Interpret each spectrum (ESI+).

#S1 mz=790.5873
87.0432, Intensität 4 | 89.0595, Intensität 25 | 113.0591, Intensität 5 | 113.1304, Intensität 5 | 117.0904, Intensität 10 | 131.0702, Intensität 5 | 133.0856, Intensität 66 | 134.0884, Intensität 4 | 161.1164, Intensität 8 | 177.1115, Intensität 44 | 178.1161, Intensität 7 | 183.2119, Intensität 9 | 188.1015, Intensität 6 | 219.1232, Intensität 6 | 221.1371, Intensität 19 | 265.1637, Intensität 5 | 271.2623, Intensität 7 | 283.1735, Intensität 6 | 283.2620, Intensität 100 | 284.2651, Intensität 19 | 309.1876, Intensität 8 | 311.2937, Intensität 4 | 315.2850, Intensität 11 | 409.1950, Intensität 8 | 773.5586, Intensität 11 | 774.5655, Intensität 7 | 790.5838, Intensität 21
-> [M+NH4]+ of C39H80O14; a weak lead is CCCCCCCCCCCCCOCCOCCOCCOCCOCCOCCOCCOCCOCCOCCOCCOCCOCCO or something close to it. Likely class: Organooxygen compounds. Confidence 0.51. Eluted at 6.6 min.
Candidates for C39H80O14 [M+NH4]+, with the chance of each: CCCCCCCCCCCCCOCCOCCOCCOCCOCCOCCOCCOCCOCCOCCOCCOCCOCCO: 0.41; CC(C)CCCCCCCCCCOCCOCCOCCOCCOCCOCCOCCOCCOCCOCCOCCOCCOCCO: 0.05; other: 0.54
Fragment ions: 87.0432: C4H7O2+; 89.0595: C4H9O2+; 113.0591: C6H9O2+; 117.0904: C6H13O2+; 131.0702: C6H11O3+; 161.1164: C8H17O3+; 183.2119: C13H27+; 219.1232: C10H19O5+; 265.1637: C12H25O6+; 271.2623: C17H35O2+; 283.1735: C12H27O7+; 283.2620: C18H35O2+; 311.2937: C20H39O2+; 773.5586: C39H81O14+ (NH3 lost); 790.5838: C39H84NO14+ (precursor)

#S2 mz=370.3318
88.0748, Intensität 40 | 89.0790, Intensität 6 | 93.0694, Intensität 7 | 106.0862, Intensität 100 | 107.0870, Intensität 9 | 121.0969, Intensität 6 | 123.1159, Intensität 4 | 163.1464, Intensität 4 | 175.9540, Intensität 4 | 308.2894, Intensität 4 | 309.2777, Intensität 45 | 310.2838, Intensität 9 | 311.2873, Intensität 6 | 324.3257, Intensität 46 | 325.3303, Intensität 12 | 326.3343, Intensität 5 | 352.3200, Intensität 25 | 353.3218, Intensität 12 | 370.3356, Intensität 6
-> Tentatively the lipid FA 18:1 amide of diethanolamine (C22H43NO3, [M+H]+). Confidence 0.63. Eluted at 6.8 min.
Fragment ions: 88.0748: C4H10NO+; 93.0694: C7H9+; 106.0862: C4H12NO2+; 123.1159: C9H15+; 309.2777: C20H37O2+ (C2H7NO lost); 324.3257: C21H42NO+ (CH2O2 lost); 352.3200: C22H42NO2+ (H2O lost); 370.3356: C22H44NO3+ (precursor)

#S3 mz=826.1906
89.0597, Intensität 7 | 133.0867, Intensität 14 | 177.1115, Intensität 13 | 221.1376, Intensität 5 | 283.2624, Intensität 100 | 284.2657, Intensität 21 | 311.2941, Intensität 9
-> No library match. No confident formula. Fragments with one fitting formula: 89.0597 C4H9O2+. Eluted at 6.9 min.

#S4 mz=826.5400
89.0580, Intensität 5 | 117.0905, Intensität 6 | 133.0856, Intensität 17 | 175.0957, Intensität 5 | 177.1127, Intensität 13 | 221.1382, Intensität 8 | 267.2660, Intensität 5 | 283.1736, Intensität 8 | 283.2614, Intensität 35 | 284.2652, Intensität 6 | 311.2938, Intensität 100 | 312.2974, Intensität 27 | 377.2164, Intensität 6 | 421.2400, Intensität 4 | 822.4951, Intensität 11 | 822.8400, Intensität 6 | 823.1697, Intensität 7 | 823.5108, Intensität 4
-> Tentatively the lipid PC 40:9;O (C48H78NO9P, [M+H-H2O]+). A better scan would help confirm this. Confidence 0.67. Eluted at 7.4 min.
Fragment ions: 117.0905: C6H13O2+; 175.0957: C8H15O4+; 311.2938: C20H39O2+

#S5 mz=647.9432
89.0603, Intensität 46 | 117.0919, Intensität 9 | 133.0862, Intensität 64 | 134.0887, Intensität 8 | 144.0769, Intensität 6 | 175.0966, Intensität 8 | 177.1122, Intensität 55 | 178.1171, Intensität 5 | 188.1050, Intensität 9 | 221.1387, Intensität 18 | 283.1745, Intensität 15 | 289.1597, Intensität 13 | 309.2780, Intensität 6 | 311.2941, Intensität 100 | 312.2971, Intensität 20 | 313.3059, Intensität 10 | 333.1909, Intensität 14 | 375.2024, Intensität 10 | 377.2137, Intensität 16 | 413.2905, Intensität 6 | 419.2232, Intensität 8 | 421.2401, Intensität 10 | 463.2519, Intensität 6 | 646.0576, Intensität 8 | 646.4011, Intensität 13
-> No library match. No confident formula. Fragments with one fitting formula: 117.0919 C6H13O2+, 89.0603 C4H9O2+. Possible markers: 89.0603 (polyethylene glycol unit). Eluted at 7.5 min.

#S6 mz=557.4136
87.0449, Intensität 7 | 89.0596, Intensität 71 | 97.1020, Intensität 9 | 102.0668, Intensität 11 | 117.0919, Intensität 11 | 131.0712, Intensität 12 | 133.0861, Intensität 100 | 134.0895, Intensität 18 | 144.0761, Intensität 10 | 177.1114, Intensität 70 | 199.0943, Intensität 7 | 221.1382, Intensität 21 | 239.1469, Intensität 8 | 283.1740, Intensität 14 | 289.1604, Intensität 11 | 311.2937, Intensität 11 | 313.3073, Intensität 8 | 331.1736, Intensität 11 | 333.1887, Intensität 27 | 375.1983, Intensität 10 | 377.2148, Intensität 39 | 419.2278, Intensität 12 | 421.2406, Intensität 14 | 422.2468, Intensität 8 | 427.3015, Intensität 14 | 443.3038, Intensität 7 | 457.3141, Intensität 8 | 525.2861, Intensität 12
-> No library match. No confident formula. Fragments with one fitting formula: 144.0761 C5H10N3O2+, 131.0712 C6H11O3+, 117.0919 C6H13O2+, 97.1020 C7H13+, 89.0596 C4H9O2+, 87.0449 C4H7O2+. Possible markers: 89.0596 (polyethylene glycol unit). Eluted at 7.6 min.

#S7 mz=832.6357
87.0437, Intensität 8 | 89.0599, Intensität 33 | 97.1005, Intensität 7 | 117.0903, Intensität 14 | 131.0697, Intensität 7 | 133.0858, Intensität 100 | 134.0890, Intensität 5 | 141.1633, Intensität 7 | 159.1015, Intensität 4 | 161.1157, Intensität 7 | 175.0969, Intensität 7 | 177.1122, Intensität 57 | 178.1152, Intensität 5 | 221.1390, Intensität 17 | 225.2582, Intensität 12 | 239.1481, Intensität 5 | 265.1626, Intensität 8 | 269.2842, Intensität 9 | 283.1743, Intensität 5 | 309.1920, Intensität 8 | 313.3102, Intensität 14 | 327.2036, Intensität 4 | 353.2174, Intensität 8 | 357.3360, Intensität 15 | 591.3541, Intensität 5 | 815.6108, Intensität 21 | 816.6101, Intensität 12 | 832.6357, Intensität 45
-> C42H90NO14+; most likely C42H86O14 as [M+NH4]+. No structure assigned. Likely class: Organooxygen compounds. Confidence 0.89. Eluted at 7.7 min.
Candidates for C42H86O14 [M+NH4]+, with the chance of each: CCCCCCCCCCCCCCCCOCCOCCOCCOCCOCCOCCOCCOCCOCCOCCOCCOCCOCCO: 0.30; other: 0.70
Fragment ions: 87.0437: C4H7O2+; 89.0599: C4H9O2+; 97.1005: C7H13+; 117.0903: C6H13O2+; 131.0697: C6H11O3+; 141.1633: C10H21+; 159.1015: C8H15O3+; 175.0969: C8H15O4+; 225.2582: C16H33+; 239.1481: C10H23O6+; 269.2842: C18H37O+; 283.1743: C12H27O7+; 309.1920: C14H29O7+; 313.3102: C20H41O2+; 353.2174: C16H33O8+; 357.3360: C22H45O3+; 815.6108: C42H87O14+ (NH3 lost); 832.6357: C42H90NO14+ (precursor)

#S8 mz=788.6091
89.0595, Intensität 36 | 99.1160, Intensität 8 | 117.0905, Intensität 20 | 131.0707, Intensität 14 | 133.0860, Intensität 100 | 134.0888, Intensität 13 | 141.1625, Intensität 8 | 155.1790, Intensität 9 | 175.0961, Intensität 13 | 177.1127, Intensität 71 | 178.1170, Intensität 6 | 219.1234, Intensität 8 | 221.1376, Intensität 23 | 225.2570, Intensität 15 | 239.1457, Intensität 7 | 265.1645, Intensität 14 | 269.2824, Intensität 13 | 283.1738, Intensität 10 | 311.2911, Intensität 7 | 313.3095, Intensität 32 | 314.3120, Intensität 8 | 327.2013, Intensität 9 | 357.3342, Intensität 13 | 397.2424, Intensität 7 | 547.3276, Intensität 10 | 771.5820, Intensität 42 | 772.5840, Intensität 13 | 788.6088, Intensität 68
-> [M+NH4]+ of C40H82O13; a weak lead is CCCCCCCCCCCCCCCCOCCOCCOCCOCCOCCOCCOCCOCCOCCOCCOCCOCCO or something close to it. Confidence 0.51. Eluted at 7.7 min.
Candidates for C40H82O13 [M+NH4]+, with the chance of each: CCCCCCCCCCCCCCCCOCCOCCOCCOCCOCCOCCOCCOCCOCCOCCOCCOCCO: 0.35; CCCCCCCCCCCCC(CC)COCCOCCOCCOCCOCCOCCOCCOCCOCCOCCOCCOCCO: 0.03; other: 0.62
Fragment ions: 89.0595: C4H9O2+; 99.1160: C7H15+; 117.0905: C6H13O2+; 131.0707: C6H11O3+; 155.1790: C11H23+; 175.0961: C8H15O4+; 219.1234: C10H19O5+; 225.2570: C16H33+; 265.1645: C12H25O6+; 269.2824: C18H37O+; 283.1738: C12H27O7+; 313.3095: C20H41O2+; 327.2013: C14H31O8+; 357.3342: C22H45O3+; 397.2424: C18H37O9+; 771.5820: C40H83O13+ (NH3 lost); 788.6088: C40H86NO13+ (precursor)

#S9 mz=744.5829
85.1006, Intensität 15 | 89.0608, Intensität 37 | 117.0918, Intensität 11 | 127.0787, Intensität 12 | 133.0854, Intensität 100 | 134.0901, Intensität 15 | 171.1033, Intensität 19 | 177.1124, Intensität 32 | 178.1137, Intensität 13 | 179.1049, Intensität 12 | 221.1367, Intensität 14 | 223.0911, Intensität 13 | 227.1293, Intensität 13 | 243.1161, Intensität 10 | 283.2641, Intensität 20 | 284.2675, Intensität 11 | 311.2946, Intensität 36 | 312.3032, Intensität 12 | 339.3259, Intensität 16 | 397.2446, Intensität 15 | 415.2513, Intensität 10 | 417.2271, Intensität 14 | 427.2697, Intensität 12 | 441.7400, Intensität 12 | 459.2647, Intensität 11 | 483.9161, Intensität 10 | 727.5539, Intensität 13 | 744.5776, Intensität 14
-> Ion formula probably C38H82NO12+. Likely class: Organooxygen compounds. Confidence 0.63. Eluted at 7.8 min.
Candidates for C38H78O12 [M+NH4]+, with the chance of each: CCCCCCCCCCCCCCCCOCCOCCOCCOCCOCCOCCOCCOCCOCCOCCOCCO: 0.15; other: 0.85
Fragment ions: 85.1006: C6H13+; 89.0608: C4H9O2+; 117.0918: C6H13O2+; 171.1033: C12H13N+•; 227.1293: C12H19O4+; 243.1161: C19H15+; 283.2641: C18H35O2+; 311.2946: C20H39O2+; 339.3259: C22H43O2+; 397.2446: C18H37O9+; 415.2513: C18H39O10+; 727.5539: C38H79O12+ (NH3 lost); 744.5776: C38H82NO12+ (precursor)

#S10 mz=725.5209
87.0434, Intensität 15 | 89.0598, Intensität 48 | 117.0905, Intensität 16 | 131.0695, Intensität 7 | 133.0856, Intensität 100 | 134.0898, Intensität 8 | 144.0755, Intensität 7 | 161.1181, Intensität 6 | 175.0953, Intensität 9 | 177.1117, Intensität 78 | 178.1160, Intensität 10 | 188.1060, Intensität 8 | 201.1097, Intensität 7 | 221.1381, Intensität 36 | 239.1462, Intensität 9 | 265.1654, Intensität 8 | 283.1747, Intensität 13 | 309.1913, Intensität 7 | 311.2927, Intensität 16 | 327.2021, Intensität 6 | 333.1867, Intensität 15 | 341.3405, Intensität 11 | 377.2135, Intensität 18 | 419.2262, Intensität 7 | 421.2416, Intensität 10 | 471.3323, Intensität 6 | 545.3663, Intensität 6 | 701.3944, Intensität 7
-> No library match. No confident formula. Fragments with one fitting formula: 161.1181 C8H17O3+, 89.0598 C4H9O2+, 87.0434 C4H7O2+. Possible markers: 89.0598 (polyethylene glycol unit). Eluted at 8.0 min.

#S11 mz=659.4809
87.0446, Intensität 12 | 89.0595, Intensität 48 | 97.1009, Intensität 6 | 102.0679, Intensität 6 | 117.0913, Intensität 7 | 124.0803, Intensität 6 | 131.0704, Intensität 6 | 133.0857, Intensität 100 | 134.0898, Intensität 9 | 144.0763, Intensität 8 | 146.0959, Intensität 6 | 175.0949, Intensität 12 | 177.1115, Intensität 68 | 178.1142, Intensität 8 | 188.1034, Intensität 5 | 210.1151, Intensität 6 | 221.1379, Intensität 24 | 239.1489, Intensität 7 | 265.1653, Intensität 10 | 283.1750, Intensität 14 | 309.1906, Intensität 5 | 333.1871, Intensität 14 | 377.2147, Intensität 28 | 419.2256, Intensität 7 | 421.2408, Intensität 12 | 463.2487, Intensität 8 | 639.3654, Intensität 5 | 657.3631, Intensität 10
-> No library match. No confident formula. Fragments with one fitting formula: 146.0959 C10H12N+, 144.0763 C5H10N3O2+, 97.1009 C7H13+, 89.0595 C4H9O2+, 87.0446 C4H7O2+. Possible markers: 89.0595 (polyethylene glycol unit). Eluted at 8.1 min.

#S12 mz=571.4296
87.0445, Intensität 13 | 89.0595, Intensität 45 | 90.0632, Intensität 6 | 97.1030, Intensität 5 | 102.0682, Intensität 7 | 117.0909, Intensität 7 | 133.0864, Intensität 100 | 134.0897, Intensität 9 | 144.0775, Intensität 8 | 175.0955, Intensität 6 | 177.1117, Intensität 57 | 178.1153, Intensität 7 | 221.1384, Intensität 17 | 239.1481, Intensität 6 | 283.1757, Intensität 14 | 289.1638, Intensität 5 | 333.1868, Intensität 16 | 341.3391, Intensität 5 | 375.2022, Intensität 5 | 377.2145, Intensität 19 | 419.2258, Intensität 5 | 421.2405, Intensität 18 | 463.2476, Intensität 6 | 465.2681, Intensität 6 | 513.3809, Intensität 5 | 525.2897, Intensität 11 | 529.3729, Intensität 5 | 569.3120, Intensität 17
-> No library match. No confident formula. Fragments with one fitting formula: 89.0595 C4H9O2+, 87.0445 C4H7O2+. Possible markers: 89.0595 (polyethylene glycol unit). Eluted at 8.2 min.

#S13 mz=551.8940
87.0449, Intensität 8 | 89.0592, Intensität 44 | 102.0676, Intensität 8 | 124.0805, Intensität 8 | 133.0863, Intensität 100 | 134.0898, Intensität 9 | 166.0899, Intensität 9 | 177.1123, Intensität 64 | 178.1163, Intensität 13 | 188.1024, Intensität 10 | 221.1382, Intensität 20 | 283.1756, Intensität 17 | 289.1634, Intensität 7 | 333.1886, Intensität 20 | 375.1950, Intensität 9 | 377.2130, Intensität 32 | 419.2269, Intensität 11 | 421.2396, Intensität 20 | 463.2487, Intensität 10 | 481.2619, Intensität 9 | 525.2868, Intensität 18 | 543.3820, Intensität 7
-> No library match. No confident formula. Fragments with one fitting formula: 89.0592 C4H9O2+, 87.0449 C4H7O2+. Possible markers: 89.0592 (polyethylene glycol unit). Eluted at 8.2 min.

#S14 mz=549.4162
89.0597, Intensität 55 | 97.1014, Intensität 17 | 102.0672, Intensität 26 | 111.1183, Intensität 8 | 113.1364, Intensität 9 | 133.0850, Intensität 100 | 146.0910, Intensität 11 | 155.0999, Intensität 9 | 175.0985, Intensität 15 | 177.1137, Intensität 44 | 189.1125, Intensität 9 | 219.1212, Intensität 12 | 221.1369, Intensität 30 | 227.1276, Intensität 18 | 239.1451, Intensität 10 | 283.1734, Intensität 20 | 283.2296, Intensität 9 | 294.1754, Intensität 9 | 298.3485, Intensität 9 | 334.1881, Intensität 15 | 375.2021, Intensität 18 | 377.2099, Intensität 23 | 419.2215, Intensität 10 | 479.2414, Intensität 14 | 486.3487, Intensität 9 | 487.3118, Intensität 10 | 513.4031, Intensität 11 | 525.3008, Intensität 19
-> Ion formula probably C33H57O6+. A better scan would help confirm this. Eluted at 8.2 min.

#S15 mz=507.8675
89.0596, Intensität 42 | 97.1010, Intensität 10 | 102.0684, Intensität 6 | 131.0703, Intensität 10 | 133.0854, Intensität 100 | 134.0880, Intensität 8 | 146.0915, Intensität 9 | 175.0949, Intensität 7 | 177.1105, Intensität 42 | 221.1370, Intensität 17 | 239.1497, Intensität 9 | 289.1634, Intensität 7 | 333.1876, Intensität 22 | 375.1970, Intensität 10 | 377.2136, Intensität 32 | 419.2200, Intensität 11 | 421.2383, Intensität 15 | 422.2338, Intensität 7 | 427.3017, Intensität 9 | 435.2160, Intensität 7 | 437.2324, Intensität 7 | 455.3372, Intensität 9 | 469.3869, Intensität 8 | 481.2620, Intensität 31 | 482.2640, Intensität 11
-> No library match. No confident formula. Fragments with one fitting formula: 146.0915 C5H12N3O2+, 97.1010 C7H13+, 89.0596 C4H9O2+. Possible markers: 89.0596 (polyethylene glycol unit). Eluted at 8.2 min.

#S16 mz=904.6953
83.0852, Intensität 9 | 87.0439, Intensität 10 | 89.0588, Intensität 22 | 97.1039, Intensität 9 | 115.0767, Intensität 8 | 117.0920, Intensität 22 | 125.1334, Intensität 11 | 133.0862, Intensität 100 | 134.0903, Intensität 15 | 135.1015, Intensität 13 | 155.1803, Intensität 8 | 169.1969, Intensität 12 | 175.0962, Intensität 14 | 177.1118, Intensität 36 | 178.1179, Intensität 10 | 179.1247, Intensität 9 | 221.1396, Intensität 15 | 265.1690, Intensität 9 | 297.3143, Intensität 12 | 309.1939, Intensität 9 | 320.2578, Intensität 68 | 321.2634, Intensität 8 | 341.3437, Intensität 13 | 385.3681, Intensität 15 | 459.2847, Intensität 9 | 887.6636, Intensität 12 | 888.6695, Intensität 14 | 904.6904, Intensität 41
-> Ion formula probably C46H98NO15+. Confidence 0.78. Eluted at 8.3 min.
Fragment ions: 83.0852: C6H11+; 87.0439: C4H7O2+; 89.0588: C4H9O2+; 117.0920: C6H13O2+; 125.1334: C9H17+; 135.1015: C6H15O3+; 155.1803: C11H23+; 175.0962: C8H15O4+; 297.3143: C20H41O+; 320.2578: C20H34NO2+; 341.3437: C22H45O2+; 385.3681: C24H49O3+; 887.6636: C46H95O15+ (NH3 lost); 904.6904: C46H98NO15+ (precursor)

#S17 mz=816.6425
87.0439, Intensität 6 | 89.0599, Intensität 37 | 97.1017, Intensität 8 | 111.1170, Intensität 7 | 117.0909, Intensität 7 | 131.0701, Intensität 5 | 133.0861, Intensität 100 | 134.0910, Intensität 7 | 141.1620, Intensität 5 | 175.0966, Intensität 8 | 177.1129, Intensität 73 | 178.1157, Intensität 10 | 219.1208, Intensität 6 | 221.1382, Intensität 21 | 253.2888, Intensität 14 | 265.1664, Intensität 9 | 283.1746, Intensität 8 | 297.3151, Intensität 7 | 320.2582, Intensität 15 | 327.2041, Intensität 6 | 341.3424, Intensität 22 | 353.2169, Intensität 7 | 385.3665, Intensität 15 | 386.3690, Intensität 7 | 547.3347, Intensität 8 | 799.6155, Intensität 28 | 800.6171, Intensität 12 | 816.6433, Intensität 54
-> [M+NH4]+ of C42H86O13; a weak lead is CCCCCCCCCCCCCCCCCCOCCOCCOCCOCCOCCOCCOCCOCCOCCOCCOCCOCCO or something close to it. Confidence 0.52. Eluted at 8.3 min.
Candidates for C42H86O13 [M+NH4]+, with the chance of each: CCCCCCCCCCCCCCCCCCOCCOCCOCCOCCOCCOCCOCCOCCOCCOCCOCCOCCO: 0.40; CC(CCC(COCCOCCOCCOCCOCCOCCOCCOCCOCCOCCOCCOCCO)C(C)CC(C)(C)C)CC(C)(C)C: 0.03; other: 0.57
Fragment ions: 87.0439: C4H7O2+; 89.0599: C4H9O2+; 97.1017: C7H13+; 111.1170: C8H15+; 117.0909: C6H13O2+; 131.0701: C6H11O3+; 175.0966: C8H15O4+; 253.2888: C18H37+; 283.1746: C12H27O7+; 297.3151: C20H41O+; 320.2582: C20H34NO2+; 341.3424: C22H45O2+; 353.2169: C16H33O8+; 385.3665: C24H49O3+; 547.3347: C24H51O13+; 799.6155: C42H87O13+ (NH3 lost); 816.6433: C42H90NO13+ (precursor)

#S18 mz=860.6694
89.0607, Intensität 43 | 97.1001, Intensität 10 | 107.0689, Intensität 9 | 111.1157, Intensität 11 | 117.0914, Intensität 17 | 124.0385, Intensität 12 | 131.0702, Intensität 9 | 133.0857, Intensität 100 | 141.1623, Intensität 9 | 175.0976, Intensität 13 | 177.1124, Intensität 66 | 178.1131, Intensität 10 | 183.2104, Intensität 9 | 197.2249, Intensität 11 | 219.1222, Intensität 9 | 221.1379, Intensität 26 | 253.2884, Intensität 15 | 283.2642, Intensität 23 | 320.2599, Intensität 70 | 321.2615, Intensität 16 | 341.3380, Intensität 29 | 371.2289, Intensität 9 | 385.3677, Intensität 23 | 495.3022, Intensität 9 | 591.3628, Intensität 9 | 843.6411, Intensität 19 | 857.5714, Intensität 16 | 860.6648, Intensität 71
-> Ion formula probably C44H94NO14+. Confidence 0.56. Eluted at 8.3 min.
Fragment ions: 89.0607: C4H9O2+; 117.0914: C6H13O2+; 131.0702: C6H11O3+; 175.0976: C8H15O4+; 183.2104: C13H27+; 219.1222: C10H19O5+; 253.2884: C18H37+; 283.2642: C18H35O2+; 320.2599: C20H34NO2+; 371.2289: C16H35O9+; 385.3677: C24H49O3+; 591.3628: C26H55O14+; 843.6411: C44H91O14+ (NH3 lost); 860.6648: C44H94NO14+ (precursor)

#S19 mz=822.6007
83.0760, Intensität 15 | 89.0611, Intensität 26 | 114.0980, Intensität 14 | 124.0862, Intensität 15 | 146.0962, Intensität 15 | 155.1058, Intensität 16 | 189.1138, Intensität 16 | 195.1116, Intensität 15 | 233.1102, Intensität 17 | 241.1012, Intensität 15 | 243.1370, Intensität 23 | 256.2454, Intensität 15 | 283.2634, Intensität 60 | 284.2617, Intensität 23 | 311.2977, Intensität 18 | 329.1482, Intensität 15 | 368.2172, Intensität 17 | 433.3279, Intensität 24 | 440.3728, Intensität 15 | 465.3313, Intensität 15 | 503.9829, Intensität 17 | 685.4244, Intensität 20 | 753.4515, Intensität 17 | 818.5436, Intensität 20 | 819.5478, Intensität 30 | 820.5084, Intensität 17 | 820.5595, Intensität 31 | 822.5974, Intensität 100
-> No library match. No confident formula. Fragments with one fitting formula: 146.0962 C10H12N+, 124.0862 C6H10N3+. Eluted at 8.3 min.

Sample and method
Sample origin: Homo sapiens
MS platform: maXis
Preparation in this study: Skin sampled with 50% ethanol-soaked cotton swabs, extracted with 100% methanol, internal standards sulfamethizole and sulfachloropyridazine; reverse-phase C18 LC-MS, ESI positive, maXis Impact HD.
Extract: methanol 100%
Material: face skin swab
Side: Right
Treatment: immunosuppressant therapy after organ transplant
Clinical group: transplant recipients, chronic illness
Time: clinic visit
Method: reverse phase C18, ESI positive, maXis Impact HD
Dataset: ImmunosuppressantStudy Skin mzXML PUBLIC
